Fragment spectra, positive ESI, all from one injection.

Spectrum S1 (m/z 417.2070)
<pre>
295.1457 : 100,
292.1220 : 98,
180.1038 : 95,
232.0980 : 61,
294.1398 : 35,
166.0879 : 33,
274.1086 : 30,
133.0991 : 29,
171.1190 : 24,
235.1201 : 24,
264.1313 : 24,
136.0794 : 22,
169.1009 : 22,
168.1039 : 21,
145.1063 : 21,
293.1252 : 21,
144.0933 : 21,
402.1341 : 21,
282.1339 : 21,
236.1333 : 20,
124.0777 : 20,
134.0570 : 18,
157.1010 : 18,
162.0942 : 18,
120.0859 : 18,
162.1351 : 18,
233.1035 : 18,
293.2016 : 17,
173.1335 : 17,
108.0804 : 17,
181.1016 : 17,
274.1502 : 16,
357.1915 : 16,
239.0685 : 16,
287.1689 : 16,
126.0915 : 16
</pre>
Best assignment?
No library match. Formula: undetermined. Small ions: 169.1009 C13H13+, 157.1010 C12H13+, 108.0804 C7H10N+. Observed at 341 s.

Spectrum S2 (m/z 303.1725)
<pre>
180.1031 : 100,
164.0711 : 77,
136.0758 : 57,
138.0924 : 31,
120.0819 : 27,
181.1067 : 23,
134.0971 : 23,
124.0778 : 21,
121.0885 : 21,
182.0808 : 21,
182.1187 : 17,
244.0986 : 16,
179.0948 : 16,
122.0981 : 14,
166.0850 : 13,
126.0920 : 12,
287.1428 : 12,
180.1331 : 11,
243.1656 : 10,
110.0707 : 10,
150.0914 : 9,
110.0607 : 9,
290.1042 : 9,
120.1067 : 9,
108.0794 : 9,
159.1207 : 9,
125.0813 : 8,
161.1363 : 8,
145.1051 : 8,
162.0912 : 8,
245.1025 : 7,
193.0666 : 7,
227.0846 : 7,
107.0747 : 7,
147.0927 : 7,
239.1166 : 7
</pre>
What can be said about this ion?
Best ion formula, uncertain: C17H23N2O3+. This scan alone may not settle the call. Observed at 354 s.

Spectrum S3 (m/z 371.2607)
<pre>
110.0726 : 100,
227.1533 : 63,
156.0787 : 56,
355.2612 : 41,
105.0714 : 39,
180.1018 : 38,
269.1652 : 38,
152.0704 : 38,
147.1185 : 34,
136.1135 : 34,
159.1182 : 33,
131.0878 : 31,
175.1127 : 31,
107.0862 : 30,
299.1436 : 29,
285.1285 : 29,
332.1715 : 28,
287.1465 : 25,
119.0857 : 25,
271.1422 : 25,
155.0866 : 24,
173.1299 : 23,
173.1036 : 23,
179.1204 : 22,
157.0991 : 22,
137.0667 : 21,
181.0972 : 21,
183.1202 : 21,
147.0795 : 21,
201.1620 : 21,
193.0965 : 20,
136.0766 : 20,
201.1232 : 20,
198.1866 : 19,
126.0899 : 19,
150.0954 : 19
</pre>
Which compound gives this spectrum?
Best ion formula, uncertain: C24H35O3+. This scan alone may not settle the call. Some main peaks are unassigned, so the spectrum may be mixed. Observed at 356 s.

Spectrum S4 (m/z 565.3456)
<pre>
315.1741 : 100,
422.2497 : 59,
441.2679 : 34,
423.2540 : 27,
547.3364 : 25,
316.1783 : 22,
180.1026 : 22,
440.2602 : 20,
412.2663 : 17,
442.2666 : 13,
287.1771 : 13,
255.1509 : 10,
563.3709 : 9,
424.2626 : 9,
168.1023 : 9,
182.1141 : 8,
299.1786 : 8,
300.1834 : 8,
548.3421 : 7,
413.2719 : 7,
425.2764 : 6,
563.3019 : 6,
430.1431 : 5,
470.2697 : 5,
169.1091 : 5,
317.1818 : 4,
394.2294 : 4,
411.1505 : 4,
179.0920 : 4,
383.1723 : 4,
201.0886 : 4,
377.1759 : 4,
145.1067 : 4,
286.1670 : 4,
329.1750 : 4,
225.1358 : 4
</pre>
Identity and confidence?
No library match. Candidate ion formulas, none certain: C30H49N2O8+ (89% of fragment height). Mass differences fit H2O to 547.3364. Observed at 342 s.

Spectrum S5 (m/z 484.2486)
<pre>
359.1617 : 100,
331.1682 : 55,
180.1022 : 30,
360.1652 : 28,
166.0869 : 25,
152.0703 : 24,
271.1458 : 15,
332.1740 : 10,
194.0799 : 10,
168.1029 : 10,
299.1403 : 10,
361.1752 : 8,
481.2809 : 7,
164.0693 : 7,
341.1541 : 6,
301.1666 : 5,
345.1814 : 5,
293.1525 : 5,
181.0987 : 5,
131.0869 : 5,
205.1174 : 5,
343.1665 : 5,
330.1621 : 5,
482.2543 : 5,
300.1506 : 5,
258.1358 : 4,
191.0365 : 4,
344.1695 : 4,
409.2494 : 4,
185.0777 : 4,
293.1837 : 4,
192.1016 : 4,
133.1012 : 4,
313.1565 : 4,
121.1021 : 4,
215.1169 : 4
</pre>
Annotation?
Best ion formula, uncertain: C26H34N3O6+. Observed at 356 s.
Assigned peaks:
- m/z 409.2494 C25H33N2O3+ (CHNO3 lost)
- m/z 361.1752 C19H25N2O5+
- m/z 341.1541 C24H21O2+
- m/z 331.1682 C23H23O2+
- m/z 299.1403 C17H19N2O3+
- m/z 293.1837 C16H25N2O3+
- m/z 293.1525 C20H21O2+
- m/z 271.1458 C21H19+
- m/z 205.1174 C8H17N2O4+
- m/z 194.0799 C10H12NO3+
- m/z 192.1016 C11H14NO2+
- m/z 185.0777 C4H13N2O6+
- m/z 180.1022 C10H14NO2+
- m/z 168.1029 C9H14NO2+
- m/z 166.0869 C9H12NO2+
- m/z 164.0693 C9H10NO2+
- m/z 152.0703 C8H10NO2+
- m/z 133.1012 C10H13+

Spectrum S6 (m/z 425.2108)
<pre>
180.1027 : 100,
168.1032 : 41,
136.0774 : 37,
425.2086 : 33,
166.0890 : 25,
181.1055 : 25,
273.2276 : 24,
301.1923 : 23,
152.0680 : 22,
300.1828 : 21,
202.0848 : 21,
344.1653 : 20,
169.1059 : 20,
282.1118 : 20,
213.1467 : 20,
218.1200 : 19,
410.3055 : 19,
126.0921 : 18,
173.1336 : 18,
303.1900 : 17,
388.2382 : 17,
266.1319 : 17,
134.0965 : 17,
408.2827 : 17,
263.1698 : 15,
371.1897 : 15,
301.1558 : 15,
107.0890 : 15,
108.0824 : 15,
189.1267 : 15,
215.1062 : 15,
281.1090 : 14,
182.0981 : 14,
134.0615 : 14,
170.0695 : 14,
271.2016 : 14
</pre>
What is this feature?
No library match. Formula: undetermined. Small ions: 134.0965 C9H12N+, 126.0921 C7H12NO+. Observed at 350 s.

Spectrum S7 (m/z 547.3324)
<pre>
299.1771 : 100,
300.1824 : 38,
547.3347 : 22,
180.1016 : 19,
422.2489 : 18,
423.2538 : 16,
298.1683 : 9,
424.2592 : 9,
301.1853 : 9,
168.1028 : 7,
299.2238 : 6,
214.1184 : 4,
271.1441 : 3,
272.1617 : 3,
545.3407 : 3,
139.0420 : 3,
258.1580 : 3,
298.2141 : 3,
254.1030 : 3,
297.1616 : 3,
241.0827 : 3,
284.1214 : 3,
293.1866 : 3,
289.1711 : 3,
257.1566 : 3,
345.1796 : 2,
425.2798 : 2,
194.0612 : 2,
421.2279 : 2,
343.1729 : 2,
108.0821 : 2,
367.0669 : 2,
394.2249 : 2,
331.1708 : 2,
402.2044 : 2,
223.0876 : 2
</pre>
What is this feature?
C32H43N4O4+; most likely C32H42N4O4 as [M+H]+. No structure assigned. This scan alone may not settle the call. Observed at 357 s.
Assigned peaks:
- m/z 423.2538 C27H35O4+
- m/z 422.2489 C30H32NO+
- m/z 180.1016 C10H14NO2+
- m/z 168.1028 C9H14NO2+

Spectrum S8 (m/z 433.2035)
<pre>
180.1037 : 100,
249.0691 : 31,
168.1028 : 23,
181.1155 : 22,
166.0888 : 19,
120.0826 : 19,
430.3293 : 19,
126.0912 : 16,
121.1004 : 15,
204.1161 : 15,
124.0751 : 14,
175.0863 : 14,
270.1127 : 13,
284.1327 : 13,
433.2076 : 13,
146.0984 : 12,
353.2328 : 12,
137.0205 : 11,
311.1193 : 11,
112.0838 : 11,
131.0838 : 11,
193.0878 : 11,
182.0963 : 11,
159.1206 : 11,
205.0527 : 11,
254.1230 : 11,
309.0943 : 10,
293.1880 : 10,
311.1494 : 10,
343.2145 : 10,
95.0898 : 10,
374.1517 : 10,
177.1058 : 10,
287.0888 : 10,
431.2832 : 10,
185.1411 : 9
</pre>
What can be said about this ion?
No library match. Formula: undetermined. Small ions: 168.1028 C9H14NO2+. Observed at 337 s.

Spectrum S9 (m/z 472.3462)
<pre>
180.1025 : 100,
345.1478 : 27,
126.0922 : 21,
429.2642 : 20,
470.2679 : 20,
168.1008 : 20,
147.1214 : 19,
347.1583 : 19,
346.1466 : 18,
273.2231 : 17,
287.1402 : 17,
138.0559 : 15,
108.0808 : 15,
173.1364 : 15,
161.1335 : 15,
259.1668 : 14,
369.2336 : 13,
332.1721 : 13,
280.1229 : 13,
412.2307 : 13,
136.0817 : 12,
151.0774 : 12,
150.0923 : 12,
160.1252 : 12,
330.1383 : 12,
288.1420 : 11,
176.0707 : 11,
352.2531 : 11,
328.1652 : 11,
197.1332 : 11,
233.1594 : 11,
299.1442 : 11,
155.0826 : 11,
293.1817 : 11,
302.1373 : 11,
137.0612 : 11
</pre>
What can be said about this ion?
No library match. Formula: undetermined. Small ions: 126.0922 C7H12NO+, 108.0808 C7H10N+. Observed at 353 s.

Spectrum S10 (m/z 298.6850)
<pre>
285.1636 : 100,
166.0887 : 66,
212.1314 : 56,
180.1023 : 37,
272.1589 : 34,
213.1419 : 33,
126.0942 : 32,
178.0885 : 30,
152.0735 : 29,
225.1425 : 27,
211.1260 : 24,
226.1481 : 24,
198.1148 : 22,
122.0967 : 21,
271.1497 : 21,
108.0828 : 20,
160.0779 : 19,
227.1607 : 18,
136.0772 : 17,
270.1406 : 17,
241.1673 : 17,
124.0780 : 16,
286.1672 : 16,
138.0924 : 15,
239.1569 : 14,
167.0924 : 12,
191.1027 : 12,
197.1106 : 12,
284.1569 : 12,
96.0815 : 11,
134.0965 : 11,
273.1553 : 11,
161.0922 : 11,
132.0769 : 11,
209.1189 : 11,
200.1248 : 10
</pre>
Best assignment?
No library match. Formula: undetermined. Small ions: 96.0815 C6H10N+. Observed at 336 s.

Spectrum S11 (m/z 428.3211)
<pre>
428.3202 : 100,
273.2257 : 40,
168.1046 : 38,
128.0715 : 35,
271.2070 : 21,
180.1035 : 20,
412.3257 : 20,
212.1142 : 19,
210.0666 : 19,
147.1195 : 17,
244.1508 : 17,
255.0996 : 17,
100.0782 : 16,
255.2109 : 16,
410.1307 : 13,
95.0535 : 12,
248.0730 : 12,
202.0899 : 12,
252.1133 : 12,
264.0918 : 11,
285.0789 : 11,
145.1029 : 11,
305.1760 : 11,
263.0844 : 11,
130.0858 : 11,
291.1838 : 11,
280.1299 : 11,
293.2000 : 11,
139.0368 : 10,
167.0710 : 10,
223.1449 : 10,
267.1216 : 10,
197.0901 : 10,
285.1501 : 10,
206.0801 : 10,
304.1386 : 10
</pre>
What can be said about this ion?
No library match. Formula: undetermined. Small ions: 128.0715 C6H10NO2+. Observed at 338 s.

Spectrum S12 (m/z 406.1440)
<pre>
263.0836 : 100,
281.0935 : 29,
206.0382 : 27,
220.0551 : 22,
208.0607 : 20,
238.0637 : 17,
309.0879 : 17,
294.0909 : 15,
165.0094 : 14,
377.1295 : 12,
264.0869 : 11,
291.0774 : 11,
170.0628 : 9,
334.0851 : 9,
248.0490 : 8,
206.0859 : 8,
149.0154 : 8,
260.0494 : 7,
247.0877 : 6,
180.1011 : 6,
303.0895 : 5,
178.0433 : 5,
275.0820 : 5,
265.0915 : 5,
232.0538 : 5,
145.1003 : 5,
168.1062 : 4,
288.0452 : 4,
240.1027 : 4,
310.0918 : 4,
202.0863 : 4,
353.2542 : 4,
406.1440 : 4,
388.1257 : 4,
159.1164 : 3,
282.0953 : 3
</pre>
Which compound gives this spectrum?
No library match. Candidate ion formulas, none certain: C19H24N3O5S+ (100% of fragment height). Observed at 358 s.

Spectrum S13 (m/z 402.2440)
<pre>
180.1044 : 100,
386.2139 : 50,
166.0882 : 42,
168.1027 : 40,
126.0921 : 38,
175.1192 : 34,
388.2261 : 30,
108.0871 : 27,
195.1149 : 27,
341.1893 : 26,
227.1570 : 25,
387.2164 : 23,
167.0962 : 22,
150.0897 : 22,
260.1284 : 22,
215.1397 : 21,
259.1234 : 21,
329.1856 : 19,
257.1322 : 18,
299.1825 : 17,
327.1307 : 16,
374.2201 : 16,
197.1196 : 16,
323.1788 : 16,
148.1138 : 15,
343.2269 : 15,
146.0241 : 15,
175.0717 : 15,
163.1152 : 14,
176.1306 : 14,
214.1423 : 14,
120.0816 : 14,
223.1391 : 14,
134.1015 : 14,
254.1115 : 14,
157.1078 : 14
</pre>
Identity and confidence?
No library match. Formula: undetermined. Small ions: 126.0921 C7H12NO+, 120.0816 C8H10N+. Observed at 337 s.

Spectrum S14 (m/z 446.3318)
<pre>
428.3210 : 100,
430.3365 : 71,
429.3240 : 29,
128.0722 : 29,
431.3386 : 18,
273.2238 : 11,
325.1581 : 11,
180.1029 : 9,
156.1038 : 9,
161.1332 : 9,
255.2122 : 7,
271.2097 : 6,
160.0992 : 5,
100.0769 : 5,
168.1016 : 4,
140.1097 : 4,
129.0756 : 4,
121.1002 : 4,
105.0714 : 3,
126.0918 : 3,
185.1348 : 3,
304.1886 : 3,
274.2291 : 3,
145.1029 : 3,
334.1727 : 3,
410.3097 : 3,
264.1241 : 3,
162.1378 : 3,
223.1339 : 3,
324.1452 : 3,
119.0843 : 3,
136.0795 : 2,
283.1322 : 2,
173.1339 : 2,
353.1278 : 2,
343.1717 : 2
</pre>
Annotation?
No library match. Candidate ion formulas, none certain: C24H48NO4S+ (63% of fragment height). Mass differences fit H2O to 428.3210. Small ions: 161.1332 C12H17+. Observed at 339 s.

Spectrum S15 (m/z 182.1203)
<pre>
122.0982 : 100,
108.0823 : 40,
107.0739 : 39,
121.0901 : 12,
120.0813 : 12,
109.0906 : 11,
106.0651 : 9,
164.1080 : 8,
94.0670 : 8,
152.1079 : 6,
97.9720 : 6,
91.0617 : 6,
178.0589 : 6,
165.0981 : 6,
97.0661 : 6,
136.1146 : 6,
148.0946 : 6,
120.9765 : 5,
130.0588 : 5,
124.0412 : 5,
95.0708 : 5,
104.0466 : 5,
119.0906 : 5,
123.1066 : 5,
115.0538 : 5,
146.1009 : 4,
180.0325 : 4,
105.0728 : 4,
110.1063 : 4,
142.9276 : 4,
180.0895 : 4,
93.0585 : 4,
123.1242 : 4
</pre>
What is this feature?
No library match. Formula: undetermined. Mass differences fit C2H4O2 to 122.0982. Small ions: 152.1079 C9H14NO+. Observed at 343 s.

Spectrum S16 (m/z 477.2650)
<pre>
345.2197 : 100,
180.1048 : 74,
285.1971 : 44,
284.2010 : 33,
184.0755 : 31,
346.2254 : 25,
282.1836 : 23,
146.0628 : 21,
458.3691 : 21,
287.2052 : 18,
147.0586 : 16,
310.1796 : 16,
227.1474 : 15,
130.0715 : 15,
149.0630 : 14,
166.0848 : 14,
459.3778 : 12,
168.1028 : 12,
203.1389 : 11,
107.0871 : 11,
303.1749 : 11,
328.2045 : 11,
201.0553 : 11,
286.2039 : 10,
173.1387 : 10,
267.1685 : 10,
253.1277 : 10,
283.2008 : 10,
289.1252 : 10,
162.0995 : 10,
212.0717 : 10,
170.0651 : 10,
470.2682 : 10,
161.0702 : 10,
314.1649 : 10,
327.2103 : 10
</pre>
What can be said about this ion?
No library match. Formula: undetermined. Mass differences fit C5H8O4 to 345.2197. Observed at 358 s.

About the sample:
Listed for the study as a whole: Homo sapiens, Rattus norvegicus
MS platform: maXis
Preparation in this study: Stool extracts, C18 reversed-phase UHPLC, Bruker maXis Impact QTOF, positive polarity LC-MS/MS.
Material: stool
Method: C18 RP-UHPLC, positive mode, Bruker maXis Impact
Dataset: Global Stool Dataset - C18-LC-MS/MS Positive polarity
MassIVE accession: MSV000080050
